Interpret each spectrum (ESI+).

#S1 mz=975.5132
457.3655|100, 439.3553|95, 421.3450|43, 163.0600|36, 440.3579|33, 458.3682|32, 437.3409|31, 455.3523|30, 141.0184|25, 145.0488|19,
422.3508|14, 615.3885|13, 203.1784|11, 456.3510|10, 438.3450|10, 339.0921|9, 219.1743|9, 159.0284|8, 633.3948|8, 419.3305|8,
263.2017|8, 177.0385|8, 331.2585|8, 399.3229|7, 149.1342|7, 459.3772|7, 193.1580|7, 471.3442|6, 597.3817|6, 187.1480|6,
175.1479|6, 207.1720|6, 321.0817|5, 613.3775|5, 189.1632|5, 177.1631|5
Tentative composition C48H79O20+. This ion alone may not settle the call. Retention 5.1 min.

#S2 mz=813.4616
457.3664|100 = C30H49O3+, 439.3563|96 = C30H47O2+, 141.0181|80 = C6H5O4+, 437.3423|59 = C30H45O2+, 421.3438|45, 455.3502|40, 458.3744|40 = C30H50O3+•, 163.0591|40, 440.3606|32, 159.0281|22,
438.3445|20, 422.3441|16, 219.1728|15, 419.3298|15 = C30H43O+, 261.1839|15, 456.3575|14, 203.1793|13 = C15H23+, 149.1348|12, 207.1716|12, 193.1567|12,
189.1617|11, 215.1786|11, 205.1588|11 = C14H21O+, 597.3788|11, 135.1189|10, 177.1629|10, 615.3947|9, 109.0286|9 = C6H5O2+, 245.1886|9, 331.2607|9,
289.2203|8, 175.1457|7, 459.3726|7, 263.2010|7 = C17H27O2+, 403.3408|7 = C23H47O5+, 231.1757|7 = C16H23O+
[M+H]+ of C42H68O15; a weak lead is Kudzusaponin SA1, CC1(C)CC2C3=CCC4C5(C)CCC(OC6OC(C(=O)O)C(O)C(O)C6OC6OC(CO)C(O)C(O)C6O)C(C)(CO)C5CCC4(C)C3(C)CCC2(C)C(O)C1O or something close to it. This scan alone may not settle the call. Confidence 0.52. Retention 5.2 min.
Ranked candidates for C42H68O15 [M+H]+: Kudzusaponin SA1, CC1(C)CC2C3=CCC4C5(C)CCC(OC6OC(C(=O)O)C(O)C(O)C6OC6OC(CO)C(O)C(O)C6O)C(C)(CO)C5CCC4(C)C3(C)CCC2(C)C(O)C1O, p=29% | CC1(CO)CCC2(CO)C(O)CC3(C)C(=CCC4C5(C)CCC(OC6OC(C(=O)O)C(O)C(OC7OC(CO)C(O)C(O)C7O)C6O)C(C)(C)C5CCC43C)C2C1, p=3% | CC1(CO)CC(O)C2(C)CCC3(C)C(=CCC4C5(C)CCC(OC6OC(C(=O)O)C(O)C(O)C6OC6OC(CO)C(O)C(O)C6O)C(C)(CO)C5CCC43C)C2C1, p=3% | none of these, p=65%

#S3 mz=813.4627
437.3401|100 = C30H45O2+, 455.3511|60 = C30H47O3+, 141.0187|44 = C6H5O4+, 438.3441|31, 419.3299|27 = C30H43O+, 456.3568|24, 439.3535|22, 457.3648|21, 163.0586|17, 421.3455|15 = C30H45O+,
159.0287|15 = C6H7O5+, 261.1835|14, 145.0491|13 = C6H9O4+, 189.1628|10, 201.1620|9, 420.3330|9, 203.1805|9 = C15H23+, 219.1737|9 = C15H23O+, 440.3591|9, 613.3720|8,
149.1325|7 = C11H17+, 207.1743|7 = C14H23O+, 397.3104|7 = C27H41O2+, 177.0398|7 = C6H9O6+, 193.1576|7, 231.1725|6, 329.2494|6 = C22H33O2+, 135.1174|6 = C10H15+, 458.3697|6, 175.1476|6 = C13H19+,
379.2991|6 = C27H39O+, 217.1605|6 = C15H21O+, 127.0387|6 = C6H7O3+, 243.1726|5, 595.3661|5, 289.2146|5
[M+H]+ of C42H68O15; a weak lead is Kudzusaponin SA1, CC1(C)CC2C3=CCC4C5(C)CCC(OC6OC(C(=O)O)C(O)C(O)C6OC6OC(CO)C(O)C(O)C6O)C(C)(CO)C5CCC4(C)C3(C)CCC2(C)C(O)C1O or something close to it. Confidence 0.51. Retention 5.3 min.
Ranked candidates for C42H68O15 [M+H]+: Kudzusaponin SA1, CC1(C)CC2C3=CCC4C5(C)CCC(OC6OC(C(=O)O)C(O)C(O)C6OC6OC(CO)C(O)C(O)C6O)C(C)(CO)C5CCC4(C)C3(C)CCC2(C)C(O)C1O, p=13% | CC1(CO)CCC2(CO)C(O)CC3(C)C(=CCC4C5(C)CCC(OC6OC(C(=O)O)C(O)C(OC7OC(CO)C(O)C(O)C7O)C6O)C(C)(C)C5CCC43C)C2C1, p=8% | none of these, p=79%

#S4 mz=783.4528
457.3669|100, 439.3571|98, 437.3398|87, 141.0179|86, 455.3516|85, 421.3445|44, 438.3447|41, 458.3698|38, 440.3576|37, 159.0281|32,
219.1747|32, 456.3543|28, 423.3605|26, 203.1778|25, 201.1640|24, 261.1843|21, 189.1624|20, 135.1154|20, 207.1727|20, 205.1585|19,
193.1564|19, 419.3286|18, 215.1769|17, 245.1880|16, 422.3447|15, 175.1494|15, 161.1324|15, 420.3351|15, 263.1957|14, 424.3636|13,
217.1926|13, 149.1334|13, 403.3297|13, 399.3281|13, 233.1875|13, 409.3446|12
By mass alone: 161.1324 C12H17+, 149.1334 C11H17+. Formula: undetermined. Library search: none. Retention 5.3 min.

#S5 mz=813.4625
439.3569|100 = C30H47O2+, 457.3670|83 = C30H49O3+, 421.3461|60 = C30H45O+, 141.0188|58 = C6H5O4+, 440.3601|39, 163.0612|32 = C6H11O5+, 458.3679|25, 159.0283|19 = C6H7O5+, 219.1740|18 = C15H23O+, 437.3430|14 = C30H45O2+,
177.0408|12 = C6H9O6+, 145.0493|12 = C6H9O4+, 217.1974|11, 422.3487|11, 203.1815|11, 263.1992|10, 189.1630|10, 231.1763|10 = C16H23O+, 191.1780|9, 615.3865|9,
457.3228|9, 399.3268|9 = C27H43O2+, 207.1745|8 = C14H23O+, 233.1915|7 = C16H25O+, 193.1566|7, 455.3547|7 = C30H47O3+, 135.1161|7, 91.0404|7 = C3H7O3+, 205.1598|6 = C14H21O+, 215.1740|6,
201.1615|6, 121.0994|6, 403.3318|6, 616.3962|6, 633.4044|6 = C36H57O9+, 177.1611|6
[M+H]+ of C42H68O15; a weak lead is Kudzusaponin SA1, CC1(C)CC2C3=CCC4C5(C)CCC(OC6OC(C(=O)O)C(O)C(O)C6OC6OC(CO)C(O)C(O)C6O)C(C)(CO)C5CCC4(C)C3(C)CCC2(C)C(O)C1O or something close to it. Confidence 0.52. Retention 5.3 min.
Ranked candidates for C42H68O15 [M+H]+: Kudzusaponin SA1, CC1(C)CC2C3=CCC4C5(C)CCC(OC6OC(C(=O)O)C(O)C(O)C6OC6OC(CO)C(O)C(O)C6O)C(C)(CO)C5CCC4(C)C3(C)CCC2(C)C(O)C1O, p=35% | CC1(CO)CCC2(CO)C(O)CC3(C)C(=CCC4C5(C)CCC(OC6OC(C(=O)O)C(O)C(OC7OC(CO)C(O)C(O)C7O)C6O)C(C)(C)C5CCC43C)C2C1, p=4% | CC1(CO)CC(O)C2(C)CCC3(C)C(=CCC4C5(C)CCC(OC6OC(C(=O)O)C(O)C(O)C6OC6OC(CO)C(O)C(O)C6O)C(C)(CO)C5CCC43C)C2C1, p=4% | none of these, p=57%

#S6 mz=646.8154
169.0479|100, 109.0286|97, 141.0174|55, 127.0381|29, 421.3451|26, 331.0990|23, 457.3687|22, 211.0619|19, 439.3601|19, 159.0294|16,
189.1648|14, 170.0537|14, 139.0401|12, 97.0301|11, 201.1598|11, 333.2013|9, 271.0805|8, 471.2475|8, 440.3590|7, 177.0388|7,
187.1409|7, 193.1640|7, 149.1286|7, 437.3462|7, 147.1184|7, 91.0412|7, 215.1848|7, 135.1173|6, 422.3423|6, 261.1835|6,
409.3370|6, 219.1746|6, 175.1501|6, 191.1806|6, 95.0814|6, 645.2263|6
By mass alone: 149.1286 C6H17N2O2+, 147.1184 C11H15+, 139.0401 C7H7O3+, 135.1173 C10H15+. Formula: undetermined. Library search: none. Retention 5.6 min.

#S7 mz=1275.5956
169.0493|100 = C8H9O4+, 331.1017|71 = C14H19O9+, 109.0292|30 = C6H5O2+, 439.3547|19, 271.0800|15, 457.3647|14, 332.1063|13, 421.3455|13 = C30H45O+, 211.0604|11 = C10H11O5+, 141.0169|8,
440.3565|8, 170.0534|7, 127.0387|7 = C6H7O3+, 139.0392|5 = C7H7O3+, 163.0595|5 = C6H11O5+, 458.3683|5, 159.0276|4, 333.1086|4, 615.3909|3, 422.3487|3,
145.0508|3, 597.3720|3, 835.4521|2, 177.0405|2, 836.4371|2, 437.3393|2
[M+H]+ of C61H94O28; probably Soyasaponin Af, CC(=O)OCC1OC(OC2C(O)COC(OC3C(O)C(C)(C)CC4C5=CCC6C7(C)CCC(OC8OC(C(=O)O)C(O)C(O)C8OC8OC(CO)C(O)C(O)C8O)C(C)(CO)C7CCC6(C)C5(C)CCC43C)C2O)C(OC(C)=O)C(OC(C)=O)C1OC(C)=O or a near isomer. Class: Organooxygen compounds. Confidence 0.78. Retention 5.6 min.
Ranked candidates for C61H94O28 [M+H]+: Soyasaponin Af, CC(=O)OCC1OC(OC2C(O)COC(OC3C(O)C(C)(C)CC4C5=CCC6C7(C)CCC(OC8OC(C(=O)O)C(O)C(O)C8OC8OC(CO)C(O)C(O)C8O)C(C)(CO)C7CCC6(C)C5(C)CCC43C)C2O)C(OC(C)=O)C(OC(C)=O)C1OC(C)=O, p=78% | none of these, p=22%

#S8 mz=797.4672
423.3615|100 = C30H47O+, 441.3719|77 = C30H49O2+, 141.0181|49 = C6H5O4+, 424.3650|33, 442.3752|26, 203.1790|23 = C15H23+, 163.0602|19 = C6H11O5+, 217.1940|15, 159.0286|15 = C6H7O5+, 405.3506|13 = C30H45+,
221.1894|13 = C15H25O+, 145.0497|11 = C6H9O4+, 247.2052|10 = C17H27O+, 599.3932|10 = C36H55O7+, 233.1895|10 = C16H25O+, 189.1634|9 = C14H21+, 177.1637|9 = C13H21+, 219.1739|9 = C15H23O+, 215.1790|9 = C16H23+, 383.3300|8 = C27H43O+,
207.1740|7 = C14H23O+, 177.0390|7 = C6H9O6+, 201.1633|7 = C15H21+, 163.1480|7 = C12H19+, 229.1942|6, 191.1792|6 = C14H23+, 109.1019|6 = C8H13+, 149.1324|6 = C11H17+, 135.1172|6 = C10H15+, 205.1582|5 = C14H21O+,
315.2678|5 = C22H35O+, 175.1482|5 = C13H19+, 161.1326|5 = C12H17+, 425.3686|5, 193.1591|5 = C13H21O+, 600.3987|5
[M+H]+ of C42H68O14; a weak lead is Soyasaponin III, CC1(C)CC(O)C2(C)CCC3(C)C(=CCC4C5(C)CCC(OC6OC(C(=O)O)C(O)C(O)C6OC6OC(CO)C(O)C(O)C6O)C(C)(CO)C5CCC43C)C2C1 or something close to it. Class: Prenol lipids. Confidence 0.69. Retention 5.9 min.
Ranked candidates for C42H68O14 [M+H]+: Soyasaponin III, CC1(C)CC(O)C2(C)CCC3(C)C(=CCC4C5(C)CCC(OC6OC(C(=O)O)C(O)C(O)C6OC6OC(CO)C(O)C(O)C6O)C(C)(CO)C5CCC43C)C2C1, p=69% | CC1(C)CC2C3=CCC4C5(C)CCC(OC6OC(C(=O)O)C(O)C(O)C6OC6OC(CO)C(O)C(O)C6O)C(C)(CO)C5CCC4(C)C3(C)CCC2(C)CC1O, p=7% | none of these, p=24%

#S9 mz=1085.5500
423.3614|100 = C30H47O+, 145.0494|33 = C6H9O4+, 424.3649|32, 405.3506|24 = C30H45+, 163.0600|15 = C6H11O5+, 567.4029|13, 127.0389|10 = C6H7O3+, 599.3934|9 = C36H55O7+, 141.0183|9 = C6H5O4+, 217.1946|8 = C16H25+,
406.3547|7, 203.1796|6 = C15H23+, 425.3688|6, 581.3813|5, 568.4056|5, 365.3197|5 = C27H41+, 441.3717|5 = C30H49O2+, 159.0291|4 = C6H7O5+, 201.1635|4 = C15H21+, 600.3972|4,
189.1638|4, 205.1582|4, 177.1639|3, 549.3928|3, 321.0816|3, 177.0392|2, 191.1793|2, 205.1943|2, 582.3852|2, 149.1323|2,
207.1736|2, 725.4240|2
[M+H]+ of C54H84O22; probably CC1=C(O)C(=O)CC(OC2CC(C)(C)CC3C4=CCC5C6(C)CCC(OC7OC(C(=O)O)C(O)C(O)C7OC7OC(CO)C(O)C(O)C7OC7OC(CO)C(O)C(O)C7O)C(C)(CO)C6CCC5(C)C4(C)CCC23C)O1 or a near isomer. Confidence 0.70. Retention 6.0 min.
Ranked candidates for C54H84O22 [M+H]+: CC1=C(O)C(=O)CC(OC2CC(C)(C)CC3C4=CCC5C6(C)CCC(OC7OC(C(=O)O)C(O)C(O)C7OC7OC(CO)C(O)C(O)C7OC7OC(CO)C(O)C(O)C7O)C(C)(CO)C6CCC5(C)C4(C)CCC23C)O1, p=70% | CC1=C(O)C(=O)CC(OC23CCC(C)(C)CC2C2=CCC4C5(C)CCC(OC6OC(C(=O)O)C(O)C(O)C6OC6OC(CO)C(O)C(O)C6OC6OC(CO)C(O)C(O)C6O)C(C)(CO)C5CCC4(C)C2(C)CC3C)O1, p=7% | none of these, p=23%

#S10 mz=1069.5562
423.3615|100 = C30H47O+, 424.3653|32, 145.0496|26 = C6H9O4+, 405.3513|22 = C30H45+, 567.4039|13, 599.3932|9 = C36H55O7+, 217.1946|9 = C16H25+, 127.0391|8 = C6H7O3+, 406.3542|7, 147.0649|7 = C6H11O4+,
141.0180|7 = C6H5O4+, 441.3718|6 = C30H49O2+, 581.3823|5, 203.1791|5 = C15H23+, 425.3687|5, 129.0546|5 = C6H9O3+, 568.4067|5, 365.3195|5 = C27H41+, 201.1634|4, 163.0597|3,
205.1587|3, 189.1636|3, 600.3970|3, 159.0287|3, 177.1640|3, 549.3927|3, 85.0298|2, 191.1796|2, 205.1943|2
[M+H]+ of C54H84O21; probably Soyasaponin bg, CC1=C(O)C(=O)CC(OC2CC(C)(C)CC3C4=CCC5C6(C)CCC(OC7OC(C(=O)O)C(O)C(O)C7OC7OC(CO)C(O)C(O)C7OC7OC(C)C(O)C(O)C7O)C(C)(CO)C6CCC5(C)C4(C)CCC23C)O1 or a near isomer. Confidence 0.72. Retention 6.1 min.
Ranked candidates for C54H84O21 [M+H]+: Soyasaponin bg, CC1=C(O)C(=O)CC(OC2CC(C)(C)CC3C4=CCC5C6(C)CCC(OC7OC(C(=O)O)C(O)C(O)C7OC7OC(CO)C(O)C(O)C7OC7OC(C)C(O)C(O)C7O)C(C)(CO)C6CCC5(C)C4(C)CCC23C)O1, p=72% | none of these, p=28%

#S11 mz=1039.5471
423.3618|100 = C30H47O+, 424.3643|29, 145.0496|26 = C6H9O4+, 405.3513|21 = C30H45+, 567.4033|12, 127.0391|9 = C6H7O3+, 406.3557|8, 581.3842|7 = C36H53O6+, 441.3733|7 = C30H49O2+, 599.3939|7 = C36H55O7+,
141.0172|7, 217.1945|6 = C16H25+, 147.0644|6, 568.4080|6, 203.1786|5, 201.1626|5, 365.3195|5 = C27H41+, 129.0540|5 = C6H9O3+, 425.3676|4, 159.0283|4,
189.1646|4, 177.1635|4, 205.1580|3, 600.3952|3, 207.1742|3, 191.1808|3, 549.3937|2, 582.3846|2, 305.0844|2, 225.0735|2,
407.3694|2, 442.3759|2, 393.3536|2
[M+H]+ of C53H82O20; probably 3-Rha(1-2)Ara(1-2)GluA-22-DDMP Soyasaponenol B (NMR), CC1=C(O)C(=O)CC(OC2CC(C)(C)CC3C4=CCC5C6(C)CCC(OC7OC(C(=O)O)C(O)C(O)C7OC7OCC(O)C(O)C7OC7OC(C)C(O)C(O)C7O)C(C)(CO)C6CCC5(C)C4(C)CCC23C)O1 or a near isomer. Class: Organooxygen compounds. Confidence 0.80. Retention 6.2 min.
Ranked candidates for C53H82O20 [M+H]+: 3-Rha(1-2)Ara(1-2)GluA-22-DDMP Soyasaponenol B (NMR), CC1=C(O)C(=O)CC(OC2CC(C)(C)CC3C4=CCC5C6(C)CCC(OC7OC(C(=O)O)C(O)C(O)C7OC7OCC(O)C(O)C7OC7OC(C)C(O)C(O)C7O)C(C)(CO)C6CCC5(C)C4(C)CCC23C)O1, p=80% | none of these, p=20%

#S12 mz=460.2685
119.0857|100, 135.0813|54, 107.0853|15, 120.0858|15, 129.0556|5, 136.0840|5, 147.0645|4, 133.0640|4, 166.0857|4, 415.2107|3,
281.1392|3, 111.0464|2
By mass alone: 135.0813 C9H11O+, 129.0556 C6H9O3+, 119.0857 C9H11+, 107.0853 C8H11+. Formula: undetermined. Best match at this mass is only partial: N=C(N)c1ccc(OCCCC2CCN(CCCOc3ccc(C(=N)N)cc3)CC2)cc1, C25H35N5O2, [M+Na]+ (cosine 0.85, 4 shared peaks). Retention 6.3 min.

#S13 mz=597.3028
337.2734|100 = C21H37O3+, 338.2762|25, 155.0107|13 = C3H8O5P+, 263.2365|6 = C18H31O+, 98.9850|5 = H4O4P+, 261.0363|5 = C6H14O9P+, 335.0731|5 = C9H20O11P+, 173.0208|4 = C3H10O6P+, 95.0868|3, 339.2798|3,
109.1020|3, 245.2267|2, 121.1012|2, 135.1173|2
A weak lead: LPI 18:2, C27H49O12P, [M+H]+. Confidence 0.67. Retention 6.6 min.

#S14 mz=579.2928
155.0100|100 = C3H8O5P+, 337.2738|34 = C21H37O3+, 263.2361|23 = C18H31O+, 98.9864|13, 245.2265|10 = C18H29+, 317.0622|10, 95.0863|7 = C7H11+, 121.1003|6, 109.1032|5, 175.1488|5 = C13H19+,
137.1350|5, 156.0080|5, 149.1322|4 = C11H17+, 147.1163|4, 81.0718|4, 264.2356|4, 135.1158|3, 119.0873|3, 243.0196|3, 151.1468|3,
338.2802|3, 133.1024|3, 123.1177|3, 107.0851|3, 339.2799|3, 189.1624|3, 179.1832|3, 161.1330|2, 425.2963|2, 151.1100|2
Tentative composition C27H48O11P+. Class: Glycerophospholipids. Confidence 0.81. Retention 6.6 min.

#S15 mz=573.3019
313.2740|100 = C19H37O3+, 314.2760|25, 393.2647|12 = C23H37O5+, 257.2491|10 = C16H33O2+, 239.2356|7
Probably LPI 16:0, C25H49O12P, as [M+H]+. Confidence 0.80. Retention 6.6 min.

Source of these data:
Source given for the study: food metagenome
Instrument: maXis
This injection: setting: solid material, frozen; method: C18 reverse phase UHPLC, ESI positive, Bruker maXis impact HD; extract: ethanol-water (19:1); material: Tempeh_fermented_soybean_product; food category: food_source_plant
Data set: GFOP - Food - Beverage - Data set 1
